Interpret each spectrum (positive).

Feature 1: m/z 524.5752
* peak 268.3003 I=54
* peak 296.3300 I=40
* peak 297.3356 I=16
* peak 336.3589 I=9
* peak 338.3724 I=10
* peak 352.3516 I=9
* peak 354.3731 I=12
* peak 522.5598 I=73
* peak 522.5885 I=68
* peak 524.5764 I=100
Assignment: Tentative composition C35H74NO+. A better scan would help confirm this. RT 636 s.

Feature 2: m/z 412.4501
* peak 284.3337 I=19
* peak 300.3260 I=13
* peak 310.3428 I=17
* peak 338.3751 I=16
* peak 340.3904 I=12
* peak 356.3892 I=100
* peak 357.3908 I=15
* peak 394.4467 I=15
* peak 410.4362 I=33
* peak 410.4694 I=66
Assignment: Tentative composition C27H58NO+. RT 640 s.

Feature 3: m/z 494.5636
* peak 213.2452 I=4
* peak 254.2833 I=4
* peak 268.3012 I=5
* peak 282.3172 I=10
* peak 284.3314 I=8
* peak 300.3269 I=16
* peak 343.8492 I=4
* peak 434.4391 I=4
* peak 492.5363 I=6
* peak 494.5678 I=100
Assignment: Tentative composition C34H72N+. RT 646 s.

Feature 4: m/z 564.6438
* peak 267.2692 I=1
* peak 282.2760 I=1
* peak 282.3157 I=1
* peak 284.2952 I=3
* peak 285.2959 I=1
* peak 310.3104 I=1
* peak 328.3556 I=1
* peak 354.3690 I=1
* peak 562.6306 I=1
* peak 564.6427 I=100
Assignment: Tentative composition C39H82N+. RT 651 s.

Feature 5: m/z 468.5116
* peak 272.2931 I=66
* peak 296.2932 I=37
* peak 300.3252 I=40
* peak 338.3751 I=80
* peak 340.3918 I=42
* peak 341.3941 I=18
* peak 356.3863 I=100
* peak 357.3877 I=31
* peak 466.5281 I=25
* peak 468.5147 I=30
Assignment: The ion is C31H66NO+. A better scan would help confirm this. RT 654 s.

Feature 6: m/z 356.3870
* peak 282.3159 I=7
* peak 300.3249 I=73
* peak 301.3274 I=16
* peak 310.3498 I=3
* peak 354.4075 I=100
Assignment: Tentative composition C23H50NO+. Possibly formed in the source. Some main peaks are unassigned, so the spectrum may be mixed. RT 657 s.

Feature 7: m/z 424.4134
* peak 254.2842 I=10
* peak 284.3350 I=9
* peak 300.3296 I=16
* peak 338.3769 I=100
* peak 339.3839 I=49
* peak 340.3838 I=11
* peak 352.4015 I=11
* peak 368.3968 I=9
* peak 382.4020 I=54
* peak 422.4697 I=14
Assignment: Tentative composition C27H54NO2+. RT 657 s.

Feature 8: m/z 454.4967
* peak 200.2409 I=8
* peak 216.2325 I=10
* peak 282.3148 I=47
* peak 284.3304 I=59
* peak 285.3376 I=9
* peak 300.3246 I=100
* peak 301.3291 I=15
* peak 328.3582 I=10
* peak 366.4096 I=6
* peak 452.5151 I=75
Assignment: Tentative composition C30H64NO+. A better scan would help confirm this. RT 660 s.

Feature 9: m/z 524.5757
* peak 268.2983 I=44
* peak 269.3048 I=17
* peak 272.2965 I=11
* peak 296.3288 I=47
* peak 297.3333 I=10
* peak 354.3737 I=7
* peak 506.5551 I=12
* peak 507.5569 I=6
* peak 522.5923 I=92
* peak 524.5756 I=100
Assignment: Tentative composition C35H74NO+. A better scan would help confirm this. RT 661 s.

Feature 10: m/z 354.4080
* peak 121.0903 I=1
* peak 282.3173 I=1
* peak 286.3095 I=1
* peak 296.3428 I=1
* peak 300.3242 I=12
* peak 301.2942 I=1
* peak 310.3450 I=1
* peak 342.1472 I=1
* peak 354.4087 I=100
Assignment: Tentative composition C24H52N+. A better scan would help confirm this. RT 665 s.

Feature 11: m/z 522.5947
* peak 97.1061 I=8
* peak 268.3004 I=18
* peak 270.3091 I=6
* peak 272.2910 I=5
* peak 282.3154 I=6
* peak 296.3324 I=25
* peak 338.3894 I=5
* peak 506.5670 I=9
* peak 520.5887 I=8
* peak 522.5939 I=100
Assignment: Ranked ion formulas (unconfirmed): C36H76N+, score 0.37. RT 672 s.

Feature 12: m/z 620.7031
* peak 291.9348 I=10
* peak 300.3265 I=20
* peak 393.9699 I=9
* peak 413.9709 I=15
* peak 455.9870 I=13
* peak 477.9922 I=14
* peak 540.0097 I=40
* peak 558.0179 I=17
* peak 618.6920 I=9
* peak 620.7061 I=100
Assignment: Reads as inorganic or metal-containing ion. A better scan would help confirm this. Confidence 0.77. RT 676 s.

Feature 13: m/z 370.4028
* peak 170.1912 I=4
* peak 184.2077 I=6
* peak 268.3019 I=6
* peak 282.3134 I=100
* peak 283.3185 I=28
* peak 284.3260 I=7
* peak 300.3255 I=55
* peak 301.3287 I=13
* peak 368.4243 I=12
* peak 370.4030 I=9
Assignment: Tentative composition C24H52NO+. A better scan would help confirm this. RT 680 s.

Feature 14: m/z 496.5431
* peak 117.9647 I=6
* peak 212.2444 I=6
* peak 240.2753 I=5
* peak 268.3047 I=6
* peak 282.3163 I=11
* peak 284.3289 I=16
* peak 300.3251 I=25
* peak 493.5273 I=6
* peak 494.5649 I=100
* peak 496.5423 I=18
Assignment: The ion is C33H70NO+. A better scan would help confirm this. RT 682 s.

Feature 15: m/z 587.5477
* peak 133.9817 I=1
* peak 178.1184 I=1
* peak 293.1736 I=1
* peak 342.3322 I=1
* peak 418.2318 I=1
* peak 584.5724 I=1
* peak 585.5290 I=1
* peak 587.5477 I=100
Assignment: The ion is C36H72N2NaO2+. This ion alone may not settle the call. RT 684 s.

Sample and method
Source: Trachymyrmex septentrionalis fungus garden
Mass spectrometer: maXis
Treatment: Trichoderma sp. JKS1884
Extract: dichloromethane:methanol 2:1
Time: day 4
Material: fungus garden
Dataset: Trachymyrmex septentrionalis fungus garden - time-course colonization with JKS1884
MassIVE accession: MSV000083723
